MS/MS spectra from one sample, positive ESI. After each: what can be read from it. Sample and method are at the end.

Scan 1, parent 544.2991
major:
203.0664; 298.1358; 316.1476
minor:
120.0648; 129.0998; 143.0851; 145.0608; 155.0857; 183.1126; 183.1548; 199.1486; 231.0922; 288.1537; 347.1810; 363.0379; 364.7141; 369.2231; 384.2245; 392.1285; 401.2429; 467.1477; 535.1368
Low-mass fragments fit 155.0857 C12H11+, 143.0851 C11H11+, 120.0648 C4H10NO3+. It comes off at 3.9 min.

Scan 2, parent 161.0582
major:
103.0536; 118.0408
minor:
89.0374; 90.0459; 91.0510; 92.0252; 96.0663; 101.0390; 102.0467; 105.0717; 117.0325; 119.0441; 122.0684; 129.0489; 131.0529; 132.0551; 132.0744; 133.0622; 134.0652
Likely formula C10H8O2 ([M+H]+, ion C10H9O2+). It comes off at 8.1 min.
Annotated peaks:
118.0408: C8H6O+•
117.0325: C8H5O+
103.0536: C8H7+
101.0390: C8H5+
92.0252: C6H4O+•
89.0374: C7H5+

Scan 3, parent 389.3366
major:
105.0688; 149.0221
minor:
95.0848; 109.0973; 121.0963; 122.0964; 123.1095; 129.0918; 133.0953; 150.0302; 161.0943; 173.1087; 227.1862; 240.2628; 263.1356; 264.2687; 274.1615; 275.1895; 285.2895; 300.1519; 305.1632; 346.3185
Tentative composition C24H46NaO2+. Some main peaks are unassigned, so the spectrum may be mixed. It comes off at 9.6 min.

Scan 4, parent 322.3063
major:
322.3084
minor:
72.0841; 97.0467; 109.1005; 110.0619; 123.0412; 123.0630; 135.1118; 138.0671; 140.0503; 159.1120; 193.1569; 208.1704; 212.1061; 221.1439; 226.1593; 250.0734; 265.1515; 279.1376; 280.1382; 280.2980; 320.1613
Mass differences fit C2H2O to 280.2980. Low-mass fragments fit 135.1118 C5H15N2O2+, 109.1005 C8H13+. It comes off at 10.4 min.

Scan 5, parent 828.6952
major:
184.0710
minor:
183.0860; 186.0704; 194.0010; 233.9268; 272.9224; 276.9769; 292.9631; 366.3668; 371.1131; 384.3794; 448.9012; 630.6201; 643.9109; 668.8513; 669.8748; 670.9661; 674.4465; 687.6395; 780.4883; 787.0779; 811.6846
Tentative composition C47H95N3O6P+. This scan alone may not settle the call. It comes off at 13.4 min.

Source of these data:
Organism or sample type: Homo sapiens
Acquired on: maXis
Dose: pH 6.5
Clinical group: cystic fibrosis
Material: cystic fibrosis sputum
Treatment: culture in medium at set pH
Data set: WinCF pH Experiment Dec 2015
Tags: Cystic Fibrosis
